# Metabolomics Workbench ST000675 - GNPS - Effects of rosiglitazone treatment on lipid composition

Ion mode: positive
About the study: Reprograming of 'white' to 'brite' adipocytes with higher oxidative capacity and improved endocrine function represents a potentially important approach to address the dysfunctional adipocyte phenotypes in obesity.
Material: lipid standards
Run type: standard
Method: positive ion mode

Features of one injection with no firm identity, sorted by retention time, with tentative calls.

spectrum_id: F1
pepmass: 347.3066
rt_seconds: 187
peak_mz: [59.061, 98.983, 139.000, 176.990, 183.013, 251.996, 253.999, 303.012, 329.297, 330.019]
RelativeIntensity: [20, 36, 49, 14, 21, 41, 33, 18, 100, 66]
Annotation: Mass differences fit H2O to 329.297. Small ions: 59.061 C2H7N2+.

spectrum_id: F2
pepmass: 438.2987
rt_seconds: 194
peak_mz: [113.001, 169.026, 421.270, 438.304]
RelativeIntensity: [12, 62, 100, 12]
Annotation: Mass differences fit NH3 to 421.270. Candidate ion formulas, none certain: C21H45NO6P+, score 0.54. Under C21H45NO6P+: peaks explained: 421.270 C21H42O6P+, 169.026 C4H10O5P+, 113.001 CH6O4P+.

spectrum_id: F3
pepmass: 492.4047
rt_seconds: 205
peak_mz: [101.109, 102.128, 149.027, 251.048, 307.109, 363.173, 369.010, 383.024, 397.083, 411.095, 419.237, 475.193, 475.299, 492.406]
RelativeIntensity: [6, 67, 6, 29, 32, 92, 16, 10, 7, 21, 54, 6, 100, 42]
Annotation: Tentative composition C30H54NO4+. This spectrum alone may not be enough to confirm it. Some main peaks are unassigned, so the spectrum may be mixed.

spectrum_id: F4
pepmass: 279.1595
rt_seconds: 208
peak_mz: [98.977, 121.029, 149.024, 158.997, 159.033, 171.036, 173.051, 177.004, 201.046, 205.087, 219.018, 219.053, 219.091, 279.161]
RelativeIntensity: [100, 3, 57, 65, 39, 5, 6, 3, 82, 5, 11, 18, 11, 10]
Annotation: Probably not a sample metabolite as such: calcium adduct ion, CaC13H28O2Na+. Confidence 0.75.

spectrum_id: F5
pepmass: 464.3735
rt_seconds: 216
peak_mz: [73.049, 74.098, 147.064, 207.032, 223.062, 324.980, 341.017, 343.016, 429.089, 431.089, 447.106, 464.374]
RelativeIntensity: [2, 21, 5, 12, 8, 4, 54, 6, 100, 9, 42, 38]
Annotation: Reads as siloxane background ion. Confidence 0.95.

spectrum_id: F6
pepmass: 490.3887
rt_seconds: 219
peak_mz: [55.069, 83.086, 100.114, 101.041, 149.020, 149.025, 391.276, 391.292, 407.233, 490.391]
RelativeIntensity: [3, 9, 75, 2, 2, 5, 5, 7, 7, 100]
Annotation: Ion C30H52NO4+, likely [M+H]+ of C30H51NO4; structure open. Confidence 0.86.
Peak assignments: 490.391 C30H52NO4+ (precursor); 149.025 C8H5O3+; 100.114 C6H14N+; 83.086 C6H11+

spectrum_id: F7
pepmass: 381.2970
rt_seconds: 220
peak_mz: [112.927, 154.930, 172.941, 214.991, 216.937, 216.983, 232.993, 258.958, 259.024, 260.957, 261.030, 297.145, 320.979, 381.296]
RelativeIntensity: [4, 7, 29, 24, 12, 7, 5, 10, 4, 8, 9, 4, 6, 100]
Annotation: Ion formula C21H42NaO4+; adduct and structure open. Another ion of the same compound would help confirm this.

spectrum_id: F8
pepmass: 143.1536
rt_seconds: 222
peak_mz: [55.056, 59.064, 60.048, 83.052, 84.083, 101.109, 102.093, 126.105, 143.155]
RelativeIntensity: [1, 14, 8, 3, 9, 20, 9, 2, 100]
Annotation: Ion C8H19N2+, likely [M+H]+ of C8H18N2; structure open.

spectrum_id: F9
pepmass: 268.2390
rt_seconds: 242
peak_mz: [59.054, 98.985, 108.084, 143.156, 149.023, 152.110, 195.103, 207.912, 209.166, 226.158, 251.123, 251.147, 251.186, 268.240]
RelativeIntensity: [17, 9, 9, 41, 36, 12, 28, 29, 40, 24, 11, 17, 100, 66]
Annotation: Mass differences fit C3H9N to 209.166. Small ions: 143.156 C8H19N2+.

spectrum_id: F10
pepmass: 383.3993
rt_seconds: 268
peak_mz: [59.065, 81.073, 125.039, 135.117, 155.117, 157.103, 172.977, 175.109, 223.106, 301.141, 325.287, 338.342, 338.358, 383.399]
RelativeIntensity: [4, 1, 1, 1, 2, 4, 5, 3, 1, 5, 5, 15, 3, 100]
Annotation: Tentative composition C24H51N2O+. A better scan would help confirm this.

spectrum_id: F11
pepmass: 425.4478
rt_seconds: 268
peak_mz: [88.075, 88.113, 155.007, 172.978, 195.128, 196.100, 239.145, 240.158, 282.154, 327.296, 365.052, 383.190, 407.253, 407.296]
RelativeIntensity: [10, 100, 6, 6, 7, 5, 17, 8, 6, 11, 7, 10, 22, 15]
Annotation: Tentative composition C27H57N2O+. A better scan would help confirm this. Confidence 0.75.
Peak assignments: 88.113 C5H14N+; 88.075 C4H10NO+

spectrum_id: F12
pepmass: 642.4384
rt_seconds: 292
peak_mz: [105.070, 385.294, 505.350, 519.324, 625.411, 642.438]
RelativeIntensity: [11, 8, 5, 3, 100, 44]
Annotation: Tentative composition C38H60NO7+. Confidence 0.51.
Peak assignments: 642.438 C38H60NO7+ (precursor); 625.411 C38H57O7+ (loss of NH3); 505.350 C30H49O6+ (loss of C8H11NO); 385.294 C22H41O5+; 105.070 C8H9+
Possible structures for C38H56O7 [M+NH4]+ (probability): CCCCCCCCCCCCCCCC(=O)OCC(O)C1OC(c2ccc(C)cc2)OC2COC(c3ccc(C)cc3)OC21 (in silico): 10%; not listed: 90%

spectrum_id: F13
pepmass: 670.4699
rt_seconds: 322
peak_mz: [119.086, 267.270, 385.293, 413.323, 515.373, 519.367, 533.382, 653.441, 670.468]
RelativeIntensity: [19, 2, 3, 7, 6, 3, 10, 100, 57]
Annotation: Ion C40H64NO7+, likely [M+NH4]+ of C40H60O7; structure open. Confidence 0.79.
Peak assignments: 670.468 C40H64NO7+ (precursor); 653.441 C40H61O7+ (loss of NH3); 533.382 C32H53O6+ (loss of C8H11NO); 515.373 C32H51O5+ (loss of C8H13NO2); 413.323 C24H45O5+; 119.086 C9H11+
Possible structures for C40H60O7 [M+NH4]+ (probability): CCCCCCCCCCCCCCCCCC(=O)OCC(O)C1OC(c2ccc(C)cc2)OC2COC(c3ccc(C)cc3)OC21: 30%; CCCCCCCCCCCCCCCCCC(=O)OCC(O)C1OC(c2ccc(C)c(C)c2)OC2COC(c3ccccc3)OC21 (in silico): 3%; CCCCCCCCCCCCCCCC(=O)OCC(O)C1OC(c2ccc(CC)cc2)OC2COC(c3ccc(CC)cc3)OC21 (in silico): 3%; not listed: 64%

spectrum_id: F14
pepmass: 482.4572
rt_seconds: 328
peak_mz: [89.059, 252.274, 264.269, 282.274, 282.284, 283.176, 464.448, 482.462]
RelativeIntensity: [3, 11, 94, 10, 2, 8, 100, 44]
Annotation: Tentatively the lipid Cer 30:1;O2 (C30H59NO3, [M+H]+). Confidence 0.64.
Peak assignments: 482.462 C30H60NO3+ (precursor); 464.448 C30H58NO2+ (loss of H2O); 264.269 C18H34N+

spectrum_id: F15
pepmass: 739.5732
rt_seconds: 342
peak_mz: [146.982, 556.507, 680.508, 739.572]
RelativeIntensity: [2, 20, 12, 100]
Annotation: Ion C40H81N2NaO6P+, likely [M+Na]+ of C40H81N2O6P; structure open. Likely class: Sphingolipids. Confidence 0.89.

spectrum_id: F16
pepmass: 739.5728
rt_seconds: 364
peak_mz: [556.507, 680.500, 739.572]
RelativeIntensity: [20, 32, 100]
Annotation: Ion C40H81N2NaO6P+, likely [M+Na]+ of C40H81N2O6P; structure open. Likely class: Sphingolipids. Confidence 0.89.
Peak assignments: 739.572 C40H81N2NaO6P+ (precursor); 680.500 C37H72NNaO6P+ (loss of C3H9N)

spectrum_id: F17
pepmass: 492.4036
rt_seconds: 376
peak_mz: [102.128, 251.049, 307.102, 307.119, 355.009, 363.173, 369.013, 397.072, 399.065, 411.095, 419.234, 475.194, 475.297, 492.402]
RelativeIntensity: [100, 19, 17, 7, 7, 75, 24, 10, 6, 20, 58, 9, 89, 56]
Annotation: Tentative composition C30H54NO4+. This spectrum alone may not be enough to confirm it. Some main peaks are unassigned, so the spectrum may be mixed.

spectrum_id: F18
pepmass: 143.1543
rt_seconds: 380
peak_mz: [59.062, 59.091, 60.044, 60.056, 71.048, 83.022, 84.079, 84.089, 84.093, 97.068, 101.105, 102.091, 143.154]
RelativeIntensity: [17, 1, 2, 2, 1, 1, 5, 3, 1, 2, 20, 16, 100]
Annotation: Tentative composition C8H19N2+. A better scan would help confirm this.

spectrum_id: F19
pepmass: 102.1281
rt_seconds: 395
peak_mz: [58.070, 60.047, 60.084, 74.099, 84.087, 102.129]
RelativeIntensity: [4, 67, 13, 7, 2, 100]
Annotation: Tentative composition C6H16N+.

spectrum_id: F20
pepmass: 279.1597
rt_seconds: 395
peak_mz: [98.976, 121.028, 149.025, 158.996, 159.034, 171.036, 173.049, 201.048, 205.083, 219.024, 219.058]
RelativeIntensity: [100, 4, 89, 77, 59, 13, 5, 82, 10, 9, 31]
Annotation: Probably not a sample metabolite as such: calcium adduct ion, CaC13H28O2Na+. Confidence 0.75.

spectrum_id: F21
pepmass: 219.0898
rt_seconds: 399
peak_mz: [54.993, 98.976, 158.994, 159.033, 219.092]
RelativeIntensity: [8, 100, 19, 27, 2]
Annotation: Reads as metal adduct ion. Confidence 0.71.

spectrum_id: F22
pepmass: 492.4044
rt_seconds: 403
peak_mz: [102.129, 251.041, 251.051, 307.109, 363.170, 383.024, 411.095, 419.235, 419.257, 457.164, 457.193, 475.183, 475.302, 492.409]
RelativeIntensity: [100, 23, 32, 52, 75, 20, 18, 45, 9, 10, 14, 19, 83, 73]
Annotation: Small ions: 102.129 C6H16N+.

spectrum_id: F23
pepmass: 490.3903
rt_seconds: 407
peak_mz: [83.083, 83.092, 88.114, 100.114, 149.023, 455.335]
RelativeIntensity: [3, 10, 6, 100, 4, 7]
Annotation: Ion C30H52NO4+, likely [M+H]+ of C30H51NO4; structure open. Confidence 0.86.
Peak assignments: 100.114 C6H14N+; 88.114 C5H14N+

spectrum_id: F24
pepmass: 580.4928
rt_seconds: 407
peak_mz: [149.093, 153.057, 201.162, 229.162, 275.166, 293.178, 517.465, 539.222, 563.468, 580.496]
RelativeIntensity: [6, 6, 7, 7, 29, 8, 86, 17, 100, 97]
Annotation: Ion C35H66NO5+, likely [M+NH4]+ of C35H62O5; structure open. Likely class: Glycerolipids. A better scan would help confirm this. Confidence 0.84.
Peak assignments: 580.496 C35H66NO5+ (precursor); 563.468 C35H63O5+ (loss of NH3); 517.465 C34H61O3+ (loss of CH5NO2)

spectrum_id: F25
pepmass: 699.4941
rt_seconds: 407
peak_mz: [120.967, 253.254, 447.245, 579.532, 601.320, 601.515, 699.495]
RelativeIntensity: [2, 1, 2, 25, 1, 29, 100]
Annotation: Tentatively the lipid PA 34:0 (C37H73O8P, [M+Na]+). A better scan would help confirm this. Confidence 0.62.
Peak assignments: 699.495 C37H73NaO8P+ (precursor); 601.515 C37H70NaO4+ (loss of H3PO4); 579.532 C35H72NaO4+ (loss of C2HO4P); 447.245 C20H41NaO7P+

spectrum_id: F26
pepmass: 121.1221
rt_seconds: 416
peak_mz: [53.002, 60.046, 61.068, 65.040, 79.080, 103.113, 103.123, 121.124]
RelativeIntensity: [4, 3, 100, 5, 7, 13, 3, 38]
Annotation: Tentative composition C6H17O2+. Some main peaks are unassigned, so the spectrum may be mixed.

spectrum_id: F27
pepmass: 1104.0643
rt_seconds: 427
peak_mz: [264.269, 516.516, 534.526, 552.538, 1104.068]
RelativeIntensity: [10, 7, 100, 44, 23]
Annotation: Tentative composition C70H139N2O6+. Some main peaks are unassigned, so the spectrum may be mixed.

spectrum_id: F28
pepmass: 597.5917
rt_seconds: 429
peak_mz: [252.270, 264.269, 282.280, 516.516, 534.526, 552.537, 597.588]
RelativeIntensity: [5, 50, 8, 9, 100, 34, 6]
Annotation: Reads as inorganic or metal-containing ion. Confidence 0.80.

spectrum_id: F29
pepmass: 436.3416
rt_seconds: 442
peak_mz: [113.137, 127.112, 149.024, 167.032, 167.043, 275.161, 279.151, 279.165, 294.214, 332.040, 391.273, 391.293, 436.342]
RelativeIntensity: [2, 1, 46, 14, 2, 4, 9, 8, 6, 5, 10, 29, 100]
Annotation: Ion formula C26H46NO4+; adduct and structure open. A better scan would help confirm this.
